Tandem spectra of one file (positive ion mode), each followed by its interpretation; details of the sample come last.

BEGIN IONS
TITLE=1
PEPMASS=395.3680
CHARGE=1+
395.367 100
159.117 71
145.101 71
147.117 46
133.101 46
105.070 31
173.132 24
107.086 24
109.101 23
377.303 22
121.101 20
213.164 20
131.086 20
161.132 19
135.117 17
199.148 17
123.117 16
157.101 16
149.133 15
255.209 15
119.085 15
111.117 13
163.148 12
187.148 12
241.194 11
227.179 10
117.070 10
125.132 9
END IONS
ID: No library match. Formula: undetermined. By mass alone: 173.132 C13H17+, 163.148 C12H19+, 161.132 C12H17+, 159.117 C12H15+, 157.101 C12H13+, 149.133 C11H17+, 147.117 C11H15+, 145.101 C11H13+, 135.117 C10H15+, 133.101 C10H13+, 131.086 C10H11+, 125.132 C9H17+, 123.117 C9H15+, 119.085 C9H11+, 117.070 C9H9+, 111.117 C8H15+, 109.101 C8H13+, 107.086 C8H11+, 105.070 C8H9+. It comes off at 401 s.

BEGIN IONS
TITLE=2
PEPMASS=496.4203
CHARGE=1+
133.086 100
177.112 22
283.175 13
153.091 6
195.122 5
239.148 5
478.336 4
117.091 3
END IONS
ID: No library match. Formula: undetermined. By mass alone: 153.091 C9H13O2+, 133.086 C6H13O3+. Often a marker: 133.086 (polyethylene glycol unit); isomers are possible. It comes off at 386 s.

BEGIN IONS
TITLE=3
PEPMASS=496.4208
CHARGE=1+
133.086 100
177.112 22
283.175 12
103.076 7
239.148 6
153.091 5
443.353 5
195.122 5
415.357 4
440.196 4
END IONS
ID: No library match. Formula: undetermined. By mass alone: 153.091 C9H13O2+, 133.086 C6H13O3+, 103.076 C5H11O2+. Often a marker: 133.086 (polyethylene glycol unit); isomers are possible. It comes off at 391 s.

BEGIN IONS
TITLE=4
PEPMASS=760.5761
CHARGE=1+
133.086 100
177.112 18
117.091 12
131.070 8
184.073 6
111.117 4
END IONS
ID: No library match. Formula: undetermined. By mass alone: 133.086 C6H13O3+, 131.070 C6H11O3+, 117.091 C6H13O2+. Often a marker: 133.086 (polyethylene glycol unit); isomers are possible. It comes off at 390 s.

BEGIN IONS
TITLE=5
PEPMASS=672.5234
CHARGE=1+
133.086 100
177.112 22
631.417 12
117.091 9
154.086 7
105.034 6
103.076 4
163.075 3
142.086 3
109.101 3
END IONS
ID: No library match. Formula: undetermined. By mass alone: 154.086 C8H12NO2+, 133.086 C6H13O3+, 117.091 C6H13O2+. Often a marker: 133.086 (polyethylene glycol unit); isomers are possible. It comes off at 387 s.

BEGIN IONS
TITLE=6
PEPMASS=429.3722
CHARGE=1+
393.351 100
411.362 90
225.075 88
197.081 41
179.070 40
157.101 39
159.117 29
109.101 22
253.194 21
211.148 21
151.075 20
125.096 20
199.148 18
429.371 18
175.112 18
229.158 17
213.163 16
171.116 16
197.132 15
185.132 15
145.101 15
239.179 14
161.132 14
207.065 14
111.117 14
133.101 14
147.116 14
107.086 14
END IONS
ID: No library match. Formula: undetermined. By mass alone: 171.116 C13H15+, 161.132 C12H17+, 159.117 C12H15+, 157.101 C12H13+, 147.116 C11H15+, 145.101 C11H13+, 133.101 C10H13+, 125.096 C8H13O+, 111.117 C8H15+, 109.101 C8H13+, 107.086 C8H11+. It comes off at 388 s.

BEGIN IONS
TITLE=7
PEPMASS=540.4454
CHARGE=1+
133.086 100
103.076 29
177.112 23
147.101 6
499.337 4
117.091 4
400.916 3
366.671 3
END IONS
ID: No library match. Formula: undetermined. By mass alone: 147.101 C7H15O3+, 133.086 C6H13O3+, 103.076 C5H11O2+. Often a marker: 133.086 (polyethylene glycol unit); isomers are possible. It comes off at 392 s.

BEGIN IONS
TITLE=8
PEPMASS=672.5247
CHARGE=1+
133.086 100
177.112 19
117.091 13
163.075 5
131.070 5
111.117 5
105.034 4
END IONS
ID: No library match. Formula: undetermined. By mass alone: 133.086 C6H13O3+, 117.091 C6H13O2+. Often a marker: 133.086 (polyethylene glycol unit); isomers are possible. It comes off at 393 s.

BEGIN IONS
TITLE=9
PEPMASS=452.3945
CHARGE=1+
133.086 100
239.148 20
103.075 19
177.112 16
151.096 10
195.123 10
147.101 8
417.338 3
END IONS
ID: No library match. Formula: undetermined. By mass alone: 151.096 C6H15O4+, 133.086 C6H13O3+, 103.075 C5H11O2+. Often a marker: 133.086 (polyethylene glycol unit); isomers are possible. It comes off at 389 s.

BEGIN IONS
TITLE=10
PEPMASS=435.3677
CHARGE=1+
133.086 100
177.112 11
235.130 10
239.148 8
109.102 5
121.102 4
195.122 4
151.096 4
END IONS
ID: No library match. Formula: undetermined. By mass alone: 133.086 C6H13O3+. Often a marker: 133.086 (polyethylene glycol unit); isomers are possible. It comes off at 386 s.

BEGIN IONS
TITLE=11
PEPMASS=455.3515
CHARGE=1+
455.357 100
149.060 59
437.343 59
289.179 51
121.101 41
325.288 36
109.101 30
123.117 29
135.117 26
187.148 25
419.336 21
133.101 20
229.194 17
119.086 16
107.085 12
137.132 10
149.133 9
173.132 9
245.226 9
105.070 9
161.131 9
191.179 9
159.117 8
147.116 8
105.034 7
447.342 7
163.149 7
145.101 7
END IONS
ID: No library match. Formula: undetermined. By mass alone: 173.132 C13H17+, 163.149 C12H19+, 159.117 C12H15+, 149.133 C11H17+, 147.116 C11H15+, 145.101 C11H13+, 137.132 C10H17+, 135.117 C10H15+, 133.101 C10H13+, 123.117 C9H15+, 119.086 C9H11+, 109.101 C8H13+, 107.085 C8H11+, 105.070 C8H9+. It comes off at 404 s.

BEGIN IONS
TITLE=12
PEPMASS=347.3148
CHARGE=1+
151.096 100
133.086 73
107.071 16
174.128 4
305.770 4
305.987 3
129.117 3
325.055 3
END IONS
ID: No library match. Formula: undetermined. By mass alone: 133.086 C6H13O3+, 107.071 C4H11O3+. Often a marker: 133.086 (polyethylene glycol unit); isomers are possible. It comes off at 387 s.

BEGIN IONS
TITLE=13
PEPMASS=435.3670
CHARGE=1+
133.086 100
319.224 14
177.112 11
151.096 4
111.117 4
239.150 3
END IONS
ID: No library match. Formula: undetermined. By mass alone: 133.086 C6H13O3+. Often a marker: 133.086 (polyethylene glycol unit); isomers are possible. It comes off at 398 s.

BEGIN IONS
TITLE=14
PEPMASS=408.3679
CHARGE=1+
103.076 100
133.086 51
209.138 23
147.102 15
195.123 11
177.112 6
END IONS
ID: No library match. Formula: undetermined. By mass alone: 147.102 C7H15O3+, 133.086 C6H13O3+, 103.076 C5H11O2+. Often a marker: 133.086 (polyethylene glycol unit); isomers are possible. It comes off at 402 s.

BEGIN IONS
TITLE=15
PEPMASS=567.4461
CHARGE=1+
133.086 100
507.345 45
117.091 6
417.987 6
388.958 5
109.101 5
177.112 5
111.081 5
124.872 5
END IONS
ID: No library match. Formula: undetermined. By mass alone: 133.086 C6H13O3+, 117.091 C6H13O2+, 109.101 C8H13+. Often a marker: 133.086 (polyethylene glycol unit); isomers are possible. It comes off at 396 s.

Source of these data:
The study covers: Homo sapiens, Felis catus
MS platform: qExactive
Study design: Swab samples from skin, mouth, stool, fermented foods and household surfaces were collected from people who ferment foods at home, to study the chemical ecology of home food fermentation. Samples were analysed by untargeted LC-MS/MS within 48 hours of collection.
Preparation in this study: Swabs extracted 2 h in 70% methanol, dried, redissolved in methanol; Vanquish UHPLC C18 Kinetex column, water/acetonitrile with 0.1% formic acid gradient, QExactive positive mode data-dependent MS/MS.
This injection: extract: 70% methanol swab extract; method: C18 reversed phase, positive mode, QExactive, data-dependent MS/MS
Study: Fermentation Festival Samples GNPS
